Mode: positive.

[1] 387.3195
385.328: 8.3;
352.272: 12.2;
352.164: 8.1;
326.261: 11.9;
322.018: 9.5;
310.292: 8.6;
305.292: 10.4 C20H37N2+ (CH6O4 lost);
303.143: 10.1;
292.157: 9.2;
291.204: 9.5;
274.138: 7.0;
243.153: 13.1;
240.109: 9.9;
232.100: 7.2;
226.121: 11.3;
206.102: 12.6;
202.085: 9.9;
173.091: 10.1 C7H13N2O3+;
157.095: 8.8 C7H13N2O2+;
149.132: 7.9 C11H17+;
147.001: 13.1;
142.086: 11.5 C7H12NO2+;
141.066: 20.3 C6H9N2O2+;
136.915: 9.0;
133.095: 11.3 C5H13N2O2+;
128.106: 12.4 C7H14NO+;
117.076: 9.0;
116.090: 23.0;
116.070: 39.4 C5H10NO2+;
115.086: 100.0 C5H11N2O+;
114.093: 11.5;
109.063: 12.8 C7H9O+;
109.030: 11.9 C6H5O2+;
107.088: 9.7;
99.079: 10.1 C6H11O+;
97.100: 12.6 C7H13+
Identity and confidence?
Tentative composition C21H43N2O4+. This scan alone may not settle the call. (p = 0.82). It comes off at 328 s.
Chance of each structure for C21H42N2O4 [M+H]+: CCCCCCCCCCCCCC(O)CC(=O)NCCCC(N)C(=O)O (in silico): 8%; none of these: 92%

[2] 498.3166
496.302: 10.3;
479.347: 7.3;
448.274: 13.0;
443.838: 7.3;
430.068: 8.3;
428.848: 6.4;
412.132: 6.4;
394.907: 6.4;
359.401: 9.0;
353.236: 7.7;
350.891: 6.5;
345.232: 7.3;
295.215: 6.8;
283.234: 6.5;
258.106: 13.8;
226.947: 6.4;
220.919: 6.1;
211.072: 6.6 C7H16O5P+;
198.971: 8.3;
197.077: 7.3;
195.065: 9.1 C10H11O4+;
194.996: 6.8;
185.076: 13.7;
184.072: 88.2 C5H15NO4P+;
166.060: 7.2;
159.024: 6.5;
158.969: 6.1 CH4O7P+;
155.163: 6.6;
133.095: 6.5;
124.996: 12.2;
123.083: 8.0;
118.077: 6.9;
105.112: 7.3;
105.070: 10.4 C8H9+;
104.108: 100.0 C5H14NO+;
90.978: 7.2
What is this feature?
Tentative composition C23H49NO8P+. (p = 0.63). It comes off at 331 s.

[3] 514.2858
512.372: 8.0;
512.336: 8.2;
455.213: 51.1 C21H37NaO7P+ (C3H9N lost);
445.148: 9.1;
431.180: 8.3;
398.026: 8.8;
333.239: 10.8;
332.240: 9.1;
323.191: 9.9;
310.242: 9.1;
309.240: 43.7;
294.156: 8.5;
291.170: 9.0;
283.230: 8.6;
269.129: 10.9;
258.105: 9.6;
240.097: 11.9;
236.150: 8.3;
235.206: 9.3 C16H27O+;
217.199: 11.3;
199.201: 8.3;
196.098: 8.6;
191.172: 8.5;
184.073: 25.1;
183.094: 8.3;
157.153: 9.8;
149.178: 7.8;
147.018: 11.6 C3H9NaO3P+;
146.981: 100.0 C2H5NaO4P+;
136.125: 8.3;
133.099: 8.5;
129.054: 9.8;
123.116: 8.5 C9H15+;
119.085: 10.8 C9H11+;
104.107: 15.5 C5H14NO+;
97.067: 10.3
What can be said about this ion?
A weak lead: LPC 16:2, C24H46NO7P, [M+Na]+. This scan alone may not settle the call. (p = 0.67). It comes off at 333 s.

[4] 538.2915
538.294: 7.4 precursor;
514.239: 6.8;
503.835: 7.8;
481.224: 12.1;
480.224: 20.3;
479.217: 100.0 C23H37NaO7P+ (C3H9N lost);
477.210: 6.5;
475.251: 7.2;
458.217: 11.5;
449.222: 6.8;
449.150: 7.4;
446.274: 6.8;
440.286: 6.8;
438.976: 6.5;
421.069: 7.1;
404.496: 7.6;
400.260: 7.4;
385.253: 6.6;
365.224: 6.9;
356.209: 5.9;
333.239: 11.2;
333.069: 6.5;
291.147: 6.5;
272.877: 6.8;
267.073: 7.2;
262.910: 8.1;
236.979: 6.0;
199.145: 6.9;
197.970: 6.8;
184.074: 40.0;
168.092: 10.6;
157.088: 7.4;
146.983: 18.5;
107.085: 7.4 C8H11+;
105.110: 9.4;
104.106: 36.0 C5H14NO+
What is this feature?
A weak lead: LPC 18:4, C26H46NO7P, [M+Na]+. This ion alone may not settle the call. (p = 0.53). It comes off at 335 s.

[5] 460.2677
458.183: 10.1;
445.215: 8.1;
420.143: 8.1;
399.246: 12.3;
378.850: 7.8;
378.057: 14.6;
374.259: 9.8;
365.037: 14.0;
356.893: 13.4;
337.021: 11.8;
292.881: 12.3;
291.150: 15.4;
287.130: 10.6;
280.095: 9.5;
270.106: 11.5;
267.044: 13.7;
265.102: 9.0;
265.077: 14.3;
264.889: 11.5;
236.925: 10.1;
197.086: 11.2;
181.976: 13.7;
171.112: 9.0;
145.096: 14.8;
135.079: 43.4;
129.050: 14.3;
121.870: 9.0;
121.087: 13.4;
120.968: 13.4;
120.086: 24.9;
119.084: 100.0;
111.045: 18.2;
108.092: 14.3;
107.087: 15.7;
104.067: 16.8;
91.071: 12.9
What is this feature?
Tentative composition C26H38NO6+. It comes off at 340 s.

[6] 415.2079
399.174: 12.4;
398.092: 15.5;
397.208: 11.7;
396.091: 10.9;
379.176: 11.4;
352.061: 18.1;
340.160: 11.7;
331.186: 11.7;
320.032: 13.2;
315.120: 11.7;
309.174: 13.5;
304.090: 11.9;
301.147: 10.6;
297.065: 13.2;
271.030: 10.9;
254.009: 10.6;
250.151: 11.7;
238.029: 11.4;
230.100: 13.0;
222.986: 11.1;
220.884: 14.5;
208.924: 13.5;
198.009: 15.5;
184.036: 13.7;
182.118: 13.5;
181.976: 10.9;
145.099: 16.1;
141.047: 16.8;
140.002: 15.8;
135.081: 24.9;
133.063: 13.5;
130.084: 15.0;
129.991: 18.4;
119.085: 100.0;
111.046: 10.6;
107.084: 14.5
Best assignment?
Tentative composition C24H31O6+. This scan alone may not settle the call. Much of the strong signal is not assigned to this ion. It comes off at 341 s.

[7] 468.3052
468.306: 13.5 precursor;
466.316: 7.1;
451.316: 5.1;
450.306: 8.7;
410.297: 5.6;
383.221: 4.9;
359.216: 4.9 C15H36O7P+;
347.359: 5.5;
336.879: 4.3;
292.054: 4.7;
289.011: 4.7;
285.240: 5.3 C17H33O3+;
267.145: 5.8;
261.203: 5.6 C14H29O4+;
259.110: 4.4;
258.103: 10.0;
254.193: 5.8;
254.063: 5.2;
249.900: 6.9;
235.017: 5.4;
210.102: 4.3;
194.935: 4.9;
191.117: 6.7;
188.146: 4.2;
185.076: 17.2;
184.106: 11.5;
184.072: 100.0 C5H15NO4P+;
177.064: 6.8;
167.062: 4.6;
166.099: 7.0;
166.054: 6.0;
163.015: 6.7 C5H8O4P+;
124.998: 22.3 C2H6O4P+;
105.110: 9.8;
104.108: 31.3 C5H14NO+;
100.118: 5.1
What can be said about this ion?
Tentative composition C22H47NO7P+. Class: Glycerophospholipids. (p = 0.87). It comes off at 342 s.

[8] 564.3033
564.310: 5.7 precursor;
507.235: 5.8;
506.237: 14.0;
505.233: 74.8 C25H39NaO7P+ (C3H9N lost);
502.277: 4.3;
448.032: 4.9;
434.251: 4.3;
402.229: 4.5;
383.254: 7.9;
382.241: 15.8;
381.240: 30.1;
361.254: 5.9;
360.260: 14.6;
359.257: 35.4;
266.079: 4.5;
240.101: 4.1;
202.165: 4.7;
187.142: 4.3;
186.136: 4.9;
162.101: 4.1;
159.113: 5.9;
149.133: 4.5 C11H17+;
147.114: 4.0;
146.980: 100.0 C2H5NaO4P+;
131.084: 11.2;
123.116: 4.0 C9H15+;
121.101: 7.1 C9H13+;
119.085: 4.0;
104.104: 4.9;
95.087: 4.2 C7H11+
Identity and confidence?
Likely the lipid LPC 20:5 (C28H48NO7P, [M+Na]+). (p = 0.80). It comes off at 345 s.

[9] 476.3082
460.324: 14.6;
456.230: 15.6;
453.175: 14.1;
432.230: 12.7;
431.218: 35.0;
418.234: 60.5 C18H38NNaO6P+ (C4H10 lost);
417.239: 100.0 C19H39NaO6P+ (C3H9N lost);
413.210: 12.2;
410.196: 14.1;
399.226: 12.2;
391.234: 15.6;
384.091: 21.2;
374.263: 14.1;
373.213: 14.3;
361.200: 12.7;
329.176: 13.8;
319.051: 13.0;
313.272: 12.2 C19H37O3+;
313.124: 14.6;
312.258: 11.9;
311.257: 19.1;
256.907: 14.1;
242.924: 15.1;
242.113: 15.1;
240.992: 16.2;
211.142: 13.3;
210.968: 13.8;
194.997: 14.1;
184.071: 14.9;
168.073: 15.4;
146.981: 19.9 C2H5NaO4P+;
139.071: 14.1 C6H12NaO2+;
125.001: 24.4;
109.061: 18.0 C5H10NaO+;
105.114: 17.5;
104.108: 29.4 C5H14NO+
What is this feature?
A weak lead: LPC O-14:0, C22H48NO6P, [M+Na]+. This scan alone may not settle the call. (p = 0.69). It comes off at 350 s.

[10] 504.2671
490.197: 8.7;
476.224: 8.1;
462.227: 40.6;
461.227: 100.0 C20H39NaO8P+ (C2H5N lost);
451.651: 10.1;
447.166: 9.6;
445.228: 12.2 C20H39NaO7P+ (C2H5NO lost);
443.215: 11.9 C20H37NaO7P+ (C2H7NO lost);
442.237: 9.6;
432.326: 9.1;
401.193: 8.2;
398.042: 9.1;
376.198: 8.1;
342.289: 8.4;
341.260: 9.7;
339.155: 8.2;
330.282: 12.1;
328.108: 8.1;
311.255: 10.6;
309.236: 8.7;
304.160: 8.2;
264.892: 9.1;
264.125: 7.8;
256.161: 9.4;
249.217: 8.4 C15H30NaO+;
240.097: 9.6;
225.218: 8.4 C15H29O+;
219.216: 9.7;
201.175: 10.1;
197.078: 8.8;
196.074: 21.3;
193.086: 10.0 C11H13O3+;
184.072: 29.9;
146.982: 8.8 C2H5NaO4P+;
104.107: 22.2 C5H14NO+;
98.097: 8.4 C6H12N+
Best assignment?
Tentative composition C22H44NNaO8P+. This scan alone may not settle the call. (p = 0.76). It comes off at 351 s.

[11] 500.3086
444.262: 21.3;
443.333: 12.4;
443.257: 53.3;
442.239: 43.4;
441.236: 100.0 C21H39NaO6P+ (C3H9N lost);
424.033: 14.1;
423.201: 10.1;
416.387: 11.2;
413.218: 9.9;
402.131: 10.5;
399.225: 10.7;
398.208: 16.0 C18H34NNaO5P+;
392.216: 10.3;
392.172: 10.3;
334.884: 10.5;
331.176: 12.2;
321.141: 9.9;
318.188: 9.7;
313.269: 10.9 C19H37O3+;
305.188: 13.7 C15H30O4P+;
285.161: 9.9;
269.192: 16.0 C19H25O+;
226.956: 10.3;
221.018: 10.9;
198.074: 11.8;
195.004: 13.9;
185.991: 10.3 C4H6NNaO4P+;
185.085: 10.3;
146.981: 12.0 C2H5NaO4P+;
139.830: 9.9;
125.008: 12.4;
123.128: 12.4;
110.088: 12.6;
105.105: 11.8;
104.108: 70.1 C5H14NO+;
95.082: 13.5
Annotation?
Tentative composition C24H48NNaO6P+. This ion alone may not settle the call. (p = 0.75). It comes off at 355 s.

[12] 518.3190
500.292: 8.6;
467.209: 8.6;
463.344: 10.5;
462.236: 9.0;
460.293: 11.2;
460.255: 28.4;
459.361: 11.0;
459.249: 100.0 C21H41NaO7P+ (C3H9N lost);
458.888: 9.1;
457.244: 17.1;
431.289: 8.6;
418.184: 10.0;
415.237: 10.1;
406.887: 9.1;
384.228: 9.6 C18H36NNaO4P+;
380.228: 9.8;
345.085: 9.5;
338.072: 10.0;
328.210: 11.3;
314.280: 9.6;
313.273: 21.4 C19H37O3+;
311.258: 10.5;
266.187: 9.6;
251.100: 8.6;
235.210: 12.0;
221.006: 8.6;
186.080: 8.6;
185.078: 9.6;
184.072: 74.3;
159.968: 8.3;
146.985: 16.4 C4H4O4P+;
145.080: 9.0;
133.099: 8.3;
116.105: 8.3 C6H14NO+;
104.108: 33.8 C5H14NO+;
98.099: 11.0
Best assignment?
A weak lead: LPC 16:0, C24H50NO7P, [M+Na]+. (p = 0.58). It comes off at 358 s.

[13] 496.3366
494.319: 14.9;
479.336: 6.9;
473.186: 6.0;
446.174: 7.6;
444.234: 6.0;
441.223: 6.2;
431.245: 7.5;
424.221: 6.7;
372.276: 6.7;
371.117: 8.8;
363.242: 6.0;
332.816: 7.5;
323.261: 6.6;
313.263: 6.7;
312.266: 6.7 C22H34N+;
309.203: 7.1;
304.890: 8.0;
258.112: 6.2;
241.110: 7.0;
221.222: 5.8;
210.969: 6.7;
199.109: 7.9;
198.963: 7.6;
194.999: 6.1;
186.077: 7.0;
185.072: 8.8;
184.109: 7.8 C6H19NO3P+;
184.073: 100.0 C5H15NO4P+;
163.020: 6.1;
161.021: 8.6;
158.962: 7.9;
142.089: 6.2;
131.065: 6.0;
124.999: 7.8 C2H6O4P+;
105.109: 7.3;
104.108: 46.8 C5H14NO+
Identity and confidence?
Tentative composition C24H51NO7P+. Class: Glycerophospholipids. (p = 0.87). It comes off at 360 s.

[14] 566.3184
566.321: 18.8 precursor;
509.265: 14.2 C25H43NaO7P+ (C3H7N lost);
508.257: 8.1;
507.247: 57.2 C25H41NaO7P+ (C3H9N lost);
505.258: 6.5;
470.280: 5.6;
467.238: 5.8;
460.261: 5.8;
459.241: 8.5;
450.231: 7.9;
449.199: 10.8;
384.259: 13.7 C19H40NNaO3P+;
383.307: 5.4;
383.256: 24.9;
362.281: 6.6;
361.274: 17.5;
286.106: 5.5;
285.006: 6.2;
228.973: 6.1;
216.980: 5.4;
207.061: 5.7 C9H12NaO4+;
203.176: 6.0;
187.148: 5.7 C14H19+;
185.077: 20.2;
184.072: 100.0;
171.112: 10.5;
164.991: 8.2 C2H7NaO5P+;
161.142: 5.3;
157.050: 5.3 C7H9O4+;
146.982: 51.1 C2H5NaO4P+;
131.085: 5.7 C10H11+;
121.150: 6.3;
121.102: 5.4 C9H13+;
105.113: 5.6;
104.130: 6.2;
104.106: 10.0 C5H14NO+
Identity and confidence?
Tentative composition C28H50NNaO7P+. This scan alone may not settle the call. (p = 0.73). It comes off at 361 s.

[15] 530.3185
530.317: 19.5 precursor;
528.371: 15.6;
528.338: 9.4;
527.409: 9.6;
513.324: 10.6;
511.329: 12.6;
510.331: 18.2;
508.277: 10.1;
507.247: 12.0;
472.240: 34.3 C21H40NNaO7P+ (C4H10 lost);
471.248: 67.6 C22H41NaO7P+ (C3H9N lost);
449.186: 9.6;
448.185: 14.9;
361.264: 9.9;
347.253: 9.4;
335.988: 9.4;
326.275: 21.2;
325.274: 62.3 C20H37O3+;
286.237: 10.8 C16H32NO3+;
282.907: 10.6;
251.232: 29.4 C15H32NaO+;
242.116: 9.4;
235.161: 9.6;
209.042: 11.7;
198.974: 18.9;
184.075: 9.9;
168.078: 100.0;
150.065: 14.2;
147.008: 11.0;
146.981: 87.3 C2H5NaO4P+;
117.059: 11.7;
111.115: 10.8 C8H15+;
109.103: 11.2 C8H13+;
104.107: 45.7 C5H14NO+;
93.074: 9.6;
91.061: 9.4
Identity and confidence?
Likely the lipid LPC 17:1 (C25H50NO7P, [M+Na]+). This scan alone may not settle the call. (p = 0.84). It comes off at 364 s.

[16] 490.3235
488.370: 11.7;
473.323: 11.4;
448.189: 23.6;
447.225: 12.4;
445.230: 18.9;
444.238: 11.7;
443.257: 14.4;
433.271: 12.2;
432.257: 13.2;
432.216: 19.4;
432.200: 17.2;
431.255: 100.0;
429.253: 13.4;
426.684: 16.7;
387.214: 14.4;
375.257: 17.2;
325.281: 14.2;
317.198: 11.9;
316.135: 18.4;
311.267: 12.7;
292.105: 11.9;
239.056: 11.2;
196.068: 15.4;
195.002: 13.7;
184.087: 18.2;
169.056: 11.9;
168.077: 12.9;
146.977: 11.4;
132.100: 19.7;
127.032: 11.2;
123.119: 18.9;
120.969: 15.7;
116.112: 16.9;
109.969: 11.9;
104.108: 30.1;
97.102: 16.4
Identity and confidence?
Tentative composition C23H50NNaO6P+. This scan alone may not settle the call. It comes off at 366 s.

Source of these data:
Source given for the study: Scleractinia
Mass spectrometer: maXis
Preparation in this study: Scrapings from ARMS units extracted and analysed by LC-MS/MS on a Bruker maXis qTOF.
Sample metadata: material: ARMS unit scrapings; setting: coral reef with pH gradient, Papua New Guinea; method: maXis qTOF LC-MS
Title: Papua New Guinea pH gradient ARMS
